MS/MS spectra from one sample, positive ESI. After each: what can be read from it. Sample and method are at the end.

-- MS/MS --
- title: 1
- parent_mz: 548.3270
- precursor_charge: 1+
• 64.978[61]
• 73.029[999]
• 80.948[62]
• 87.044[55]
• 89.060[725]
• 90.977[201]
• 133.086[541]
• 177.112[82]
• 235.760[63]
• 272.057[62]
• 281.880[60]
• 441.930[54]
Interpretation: Ion C23H50NO13+, likely [M+NH4]+ of C23H46O13; structure open. Confidence 0.85. Retention time: 484 s.
Peak formulas, by exact mass: 73.029 C3H5O2+; 87.044 C4H7O2+; 89.060 C4H9O2+; 133.086 C6H13O3+; 177.112 C8H17O4+
Ranked candidates for C23H46O13 [M+NH4]+: O=COCCOCCOCCOCCOCCOCCOCCOCCOCCOCCOCCO (in silico) (20%); none of these (80%)

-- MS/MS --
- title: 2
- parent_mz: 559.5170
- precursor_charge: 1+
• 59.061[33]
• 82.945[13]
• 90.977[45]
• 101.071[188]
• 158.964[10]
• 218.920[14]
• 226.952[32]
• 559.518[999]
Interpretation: Tentatively N-[2-(hexadecanoylamino)ethyl]hexadecanamide, CCCCCCCCCCCCCCCC(=O)NCCNC(=O)CCCCCCCCCCCCCCC or a related isomer (C34H68N2O2, [M+Na]+). This ion alone may not settle the call. Confidence 0.62. Retention time: 488 s.
Peak formulas, by exact mass: 59.061 C2H7N2+; 101.071 C4H9N2O+; 559.518 C34H68N2NaO2+ precursor

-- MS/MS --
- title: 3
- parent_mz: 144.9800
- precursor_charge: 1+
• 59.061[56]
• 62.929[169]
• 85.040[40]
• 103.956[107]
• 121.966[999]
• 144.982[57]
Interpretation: Reads as inorganic or metal-containing ion. This scan alone may not settle the call. Confidence 0.78. Retention time: 488 s.

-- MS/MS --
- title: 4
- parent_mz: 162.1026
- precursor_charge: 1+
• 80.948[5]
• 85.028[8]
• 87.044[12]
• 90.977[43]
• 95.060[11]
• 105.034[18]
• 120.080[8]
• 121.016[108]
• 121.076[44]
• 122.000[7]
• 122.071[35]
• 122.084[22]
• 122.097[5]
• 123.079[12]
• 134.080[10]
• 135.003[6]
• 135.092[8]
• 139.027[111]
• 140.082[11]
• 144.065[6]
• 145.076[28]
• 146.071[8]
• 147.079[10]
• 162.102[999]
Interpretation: The ion is C9H12N3+. This scan alone may not settle the call. Retention time: 488 s.

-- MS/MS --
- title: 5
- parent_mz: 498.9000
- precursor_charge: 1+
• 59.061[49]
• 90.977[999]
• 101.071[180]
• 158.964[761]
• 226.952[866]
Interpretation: Likely salt cluster ion: C7H3O10F6Na6+. Confidence 0.96. Retention time: 488 s.

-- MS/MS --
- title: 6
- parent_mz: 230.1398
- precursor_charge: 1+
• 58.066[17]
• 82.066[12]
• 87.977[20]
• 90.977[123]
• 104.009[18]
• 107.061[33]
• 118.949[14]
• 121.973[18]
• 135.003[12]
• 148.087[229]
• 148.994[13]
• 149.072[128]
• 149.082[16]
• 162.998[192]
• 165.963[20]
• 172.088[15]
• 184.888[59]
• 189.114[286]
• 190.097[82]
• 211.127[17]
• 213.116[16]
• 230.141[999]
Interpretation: Best ion formula, uncertain: C12H16N5+. Retention time: 489 s.

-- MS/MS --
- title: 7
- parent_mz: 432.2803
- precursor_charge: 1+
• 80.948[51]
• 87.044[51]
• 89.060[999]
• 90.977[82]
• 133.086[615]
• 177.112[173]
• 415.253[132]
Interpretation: Likely Nonaethylene glycol, OCCOCCOCCOCCOCCOCCOCCOCCOCCO (C18H38O10, [M+NH4]+). Likely class: Organooxygen compounds. Confidence 0.87. Retention time: 490 s.
Peak formulas, by exact mass: 87.044 C4H7O2+; 89.060 C4H9O2+; 133.086 C6H13O3+; 177.112 C8H17O4+; 415.253 C18H39O10+ loss of NH3
Ranked candidates for C18H38O10 [M+NH4]+: Nonaethylene glycol, OCCOCCOCCOCCOCCOCCOCCOCCOCCO (87%); none of these (13%)

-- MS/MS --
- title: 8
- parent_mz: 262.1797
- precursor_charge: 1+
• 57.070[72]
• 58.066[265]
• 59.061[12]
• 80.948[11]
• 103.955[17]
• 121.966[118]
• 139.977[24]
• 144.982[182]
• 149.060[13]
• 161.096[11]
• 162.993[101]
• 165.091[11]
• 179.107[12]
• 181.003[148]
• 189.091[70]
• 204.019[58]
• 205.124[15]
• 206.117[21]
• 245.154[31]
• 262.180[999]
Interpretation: Best ion formula, uncertain: C16H24NO2+. This scan alone may not settle the call. Retention time: 491 s.

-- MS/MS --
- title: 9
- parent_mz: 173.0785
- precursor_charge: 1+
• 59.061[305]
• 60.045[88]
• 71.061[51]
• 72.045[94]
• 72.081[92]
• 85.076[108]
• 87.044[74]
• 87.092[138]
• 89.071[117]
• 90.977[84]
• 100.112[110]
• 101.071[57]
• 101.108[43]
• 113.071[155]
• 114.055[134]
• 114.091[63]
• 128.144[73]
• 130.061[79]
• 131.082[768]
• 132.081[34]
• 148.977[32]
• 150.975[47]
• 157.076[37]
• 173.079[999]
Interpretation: Best ion formula, uncertain: C6H14NaO4+. The call may need more than this one scan. Retention time: 491 s.

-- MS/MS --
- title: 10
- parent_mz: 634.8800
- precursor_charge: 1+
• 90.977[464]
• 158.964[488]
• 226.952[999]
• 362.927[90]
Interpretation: Reads as inorganic or metal-containing ion. Confidence 0.80. Retention time: 492 s.

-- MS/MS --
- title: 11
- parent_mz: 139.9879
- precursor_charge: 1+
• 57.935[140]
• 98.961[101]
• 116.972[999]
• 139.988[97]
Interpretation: Reads as inorganic or metal-containing ion. Confidence 0.80. Retention time: 493 s.

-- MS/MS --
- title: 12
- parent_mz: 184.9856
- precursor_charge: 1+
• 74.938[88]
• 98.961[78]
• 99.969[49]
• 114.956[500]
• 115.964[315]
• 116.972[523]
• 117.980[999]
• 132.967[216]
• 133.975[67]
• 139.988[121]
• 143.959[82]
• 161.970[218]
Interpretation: Reads as inorganic or metal-containing ion. Confidence 0.80. Retention time: 493 s.

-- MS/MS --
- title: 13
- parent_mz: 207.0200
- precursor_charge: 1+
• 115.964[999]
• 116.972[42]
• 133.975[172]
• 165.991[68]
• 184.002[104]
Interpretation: Reads as inorganic or metal-containing ion. This scan alone may not settle the call. Confidence 0.78. Retention time: 493 s.

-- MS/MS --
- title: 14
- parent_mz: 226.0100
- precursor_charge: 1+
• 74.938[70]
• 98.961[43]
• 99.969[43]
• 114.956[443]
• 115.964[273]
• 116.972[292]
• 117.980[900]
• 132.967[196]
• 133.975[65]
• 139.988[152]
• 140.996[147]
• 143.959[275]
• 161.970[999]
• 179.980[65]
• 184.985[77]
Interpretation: Reads as inorganic or metal-containing ion. Confidence 0.80. Retention time: 493 s.

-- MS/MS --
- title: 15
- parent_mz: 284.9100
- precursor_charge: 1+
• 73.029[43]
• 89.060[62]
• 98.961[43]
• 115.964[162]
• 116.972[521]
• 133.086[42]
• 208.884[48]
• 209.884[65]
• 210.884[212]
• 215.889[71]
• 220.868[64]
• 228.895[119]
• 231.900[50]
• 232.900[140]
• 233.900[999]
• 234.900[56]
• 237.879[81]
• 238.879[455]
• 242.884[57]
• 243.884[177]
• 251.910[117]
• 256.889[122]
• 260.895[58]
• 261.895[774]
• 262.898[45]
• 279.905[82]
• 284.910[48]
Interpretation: Reads as inorganic or metal-containing ion. Confidence 0.80. Retention time: 493 s.

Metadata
Source given for the study: environmental samples
Acquired on: Q Exactive
Preparation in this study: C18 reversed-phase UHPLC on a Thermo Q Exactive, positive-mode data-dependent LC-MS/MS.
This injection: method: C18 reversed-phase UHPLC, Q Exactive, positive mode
Project: EMP 500 Metabolomics
